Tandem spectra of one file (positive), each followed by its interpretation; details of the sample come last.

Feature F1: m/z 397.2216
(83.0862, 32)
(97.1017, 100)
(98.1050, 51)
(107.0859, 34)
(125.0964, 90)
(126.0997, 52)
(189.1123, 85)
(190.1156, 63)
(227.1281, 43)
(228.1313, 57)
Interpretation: Small ions: 125.0964 C8H13O+, 107.0859 C8H11+, 97.1017 C7H13+, 83.0862 C6H11+. Formula: undetermined. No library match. RT = 10.1 min

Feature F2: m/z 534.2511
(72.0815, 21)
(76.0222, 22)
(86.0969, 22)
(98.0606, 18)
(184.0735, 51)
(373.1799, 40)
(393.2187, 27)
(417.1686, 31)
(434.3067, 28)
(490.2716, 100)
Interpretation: Small ions: 98.0606 C5H8NO+, 86.0969 C5H12N+. Formula: undetermined. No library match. RT = 10.3 min

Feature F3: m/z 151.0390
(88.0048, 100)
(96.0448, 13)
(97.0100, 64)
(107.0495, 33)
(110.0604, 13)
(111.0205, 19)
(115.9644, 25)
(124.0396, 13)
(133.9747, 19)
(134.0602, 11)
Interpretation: Ion formula probably C8H7O3+. This ion alone may not settle the call. Some main peaks are unassigned, so the spectrum may be mixed. RT = 10.3 min

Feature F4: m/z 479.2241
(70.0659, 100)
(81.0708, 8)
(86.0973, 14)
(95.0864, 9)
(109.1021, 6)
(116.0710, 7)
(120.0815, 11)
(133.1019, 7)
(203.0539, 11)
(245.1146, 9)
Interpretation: Small ions: 133.1019 C10H13+, 120.0815 C8H10N+, 116.0710 C5H10NO2+. Formula: undetermined. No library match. RT = 10.4 min

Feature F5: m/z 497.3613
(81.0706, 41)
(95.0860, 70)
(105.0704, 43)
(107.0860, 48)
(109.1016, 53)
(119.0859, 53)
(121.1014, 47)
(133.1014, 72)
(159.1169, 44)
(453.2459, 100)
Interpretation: Small ions: 159.1169 C12H15+, 133.1014 C10H13+, 121.1014 C9H13+, 119.0859 C9H11+, 109.1016 C8H13+, 107.0860 C8H11+, 105.0704 C8H9+, 95.0860 C7H11+. Formula: undetermined. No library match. RT = 10.4 min

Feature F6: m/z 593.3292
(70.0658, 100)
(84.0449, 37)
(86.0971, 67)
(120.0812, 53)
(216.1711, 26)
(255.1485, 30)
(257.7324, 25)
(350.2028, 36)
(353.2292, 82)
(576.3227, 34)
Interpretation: Small ions: 120.0812 C8H10N+, 86.0971 C5H12N+, 84.0449 C4H6NO+. Possible markers: 120.0812 (phenylalanine immonium), 86.0971 (leucine or isoleucine immonium), 84.0449 (glutamate or glutamine fragment). Formula: undetermined. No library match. RT = 10.4 min

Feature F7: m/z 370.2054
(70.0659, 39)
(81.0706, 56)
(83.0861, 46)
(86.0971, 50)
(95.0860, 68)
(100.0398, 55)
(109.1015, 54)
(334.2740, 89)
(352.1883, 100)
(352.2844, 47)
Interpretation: Small ions: 109.1015 C8H13+, 100.0398 C4H6NO2+, 95.0860 C7H11+, 86.0971 C5H12N+, 83.0861 C6H11+. Possible markers: 86.0971 (leucine or isoleucine immonium). Formula: undetermined. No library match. RT = 10.4 min

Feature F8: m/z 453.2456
(97.1017, 28) [C7H13+]
(107.0859, 27) [C8H11+]
(125.0963, 25) [C8H13O+]
(132.0116, 61)
(135.1170, 29) [C10H15+]
(146.0271, 39)
(159.0224, 63)
(163.1119, 38) [C11H15O+]
(227.1279, 89) [C12H19O4+]
(453.2465, 100) [C22H38NaO8+ precursor]
Interpretation: Ion formula probably C22H38NaO8+. The call may need more than this one scan. Estimated probability 0.57. RT = 10.5 min

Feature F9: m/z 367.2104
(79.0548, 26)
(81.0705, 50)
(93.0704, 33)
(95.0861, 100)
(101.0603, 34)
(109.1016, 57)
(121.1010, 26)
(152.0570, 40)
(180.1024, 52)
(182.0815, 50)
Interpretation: Small ions: 121.1010 C9H13+, 109.1016 C8H13+, 101.0603 C5H9O2+, 95.0861 C7H11+, 93.0704 C7H9+, 81.0705 C6H9+, 79.0548 C6H7+. Formula: undetermined. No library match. RT = 10.6 min

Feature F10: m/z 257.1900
(81.0706, 35) [C6H9+ (loss of C12H16O)]
(87.0447, 100)
(91.0549, 29) [C7H7+ (loss of C11H18O)]
(105.0702, 54) [C8H9+ (loss of C10H16O)]
(109.1017, 51) [C8H13+ (loss of C10H12O)]
(115.0395, 44)
(119.0858, 26) [C9H11+ (loss of C9H14O)]
(145.1015, 34) [C11H13+ (loss of C7H12O)]
(161.1326, 26) [C12H17+ (loss of C6H8O)]
(241.1950, 47)
Interpretation: Ion formula C18H25O+; adduct and structure open. Estimated probability 1.00. RT = 10.6 min

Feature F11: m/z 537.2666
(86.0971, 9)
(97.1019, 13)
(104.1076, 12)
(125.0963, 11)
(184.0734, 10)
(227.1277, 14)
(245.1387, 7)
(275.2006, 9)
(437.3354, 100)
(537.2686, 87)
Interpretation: Small ions: 125.0963 C8H13O+, 104.1076 C5H14NO+, 86.0971 C5H12N+. Formula: undetermined. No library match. RT = 10.6 min

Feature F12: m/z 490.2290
(70.0294, 17) [C3H4NO+]
(86.0970, 82) [C5H12N+]
(120.0811, 100) [C8H10N+]
(127.0504, 21) [C5H7N2O2+]
(145.0609, 24) [C5H9N2O3+]
(173.0560, 14) [C6H9N2O4+]
(188.1436, 17) [C13H18N+]
(315.1664, 19) [C13H23N4O5+ (loss of C10H9NO2)]
(361.2173, 19)
(462.2340, 27)
Interpretation: Ion formula probably C23H32N5O7+. Estimated probability 0.71. RT = 10.7 min

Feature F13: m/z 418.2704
(86.0970, 29) [C5H12N+]
(112.1123, 49) [C7H14N+]
(120.0810, 23) [C8H10N+]
(168.1749, 23) [C11H22N+]
(202.1591, 100) [C14H20N+]
(225.1960, 32) [C13H25N2O+ (loss of C10H11NO3)]
(259.1803, 48) [C16H23N2O+ (loss of C7H13NO3)]
(271.2014, 84) [C14H27N2O3+ (loss of C9H9NO)]
(287.1750, 27)
(418.2750, 22) [C23H36N3O4+ precursor]
Interpretation: Ion formula probably C23H36N3O4+. Likely class: Carboxylic acids and derivatives. Estimated probability 0.58. RT = 10.8 min.
Chance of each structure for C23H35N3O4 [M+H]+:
  CCC(C)C(N)C(=O)NCC1CCC(C(=O)NC(Cc2ccccc2)C(=O)O)CC1: 0.43
  not listed: 0.57

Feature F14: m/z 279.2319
(81.0705, 83) [C6H9+ (loss of C12H22O2)]
(93.0704, 15) [C7H9+ (loss of C11H22O2)]
(95.0860, 77) [C7H11+ (loss of C11H20O2)]
(107.0859, 12) [C8H11+ (loss of C10H20O2)]
(109.1015, 29) [C8H13+ (loss of C10H18O2)]
(121.1013, 12) [C9H13+ (loss of C9H18O2)]
(123.1170, 17) [C9H15+ (loss of C9H16O2)]
(151.1117, 12) [C10H15O+ (loss of C8H16O)]
(219.0568, 100)
(279.2313, 31) [C18H31O2+ precursor]
Interpretation: Ion formula C18H31O2+; adduct and structure open. Estimated probability 1.00. RT = 10.8 min

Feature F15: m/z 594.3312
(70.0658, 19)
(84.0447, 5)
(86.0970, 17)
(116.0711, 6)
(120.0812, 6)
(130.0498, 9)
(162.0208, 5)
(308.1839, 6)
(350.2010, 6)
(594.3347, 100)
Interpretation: Small ions: 130.0498 C5H8NO3+, 120.0812 C8H10N+, 116.0711 C5H10NO2+, 86.0970 C5H12N+, 84.0447 C4H6NO+. Possible markers: 120.0812 (phenylalanine immonium), 86.0970 (leucine or isoleucine immonium), 84.0447 (glutamate or glutamine fragment). Formula: undetermined. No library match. RT = 10.8 min

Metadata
Organism or sample type: Streptomyces clavuligerus
Acquired on: Q Exactive
Sample: medium: SY; genotype: wild type; extract: PBS
Dataset: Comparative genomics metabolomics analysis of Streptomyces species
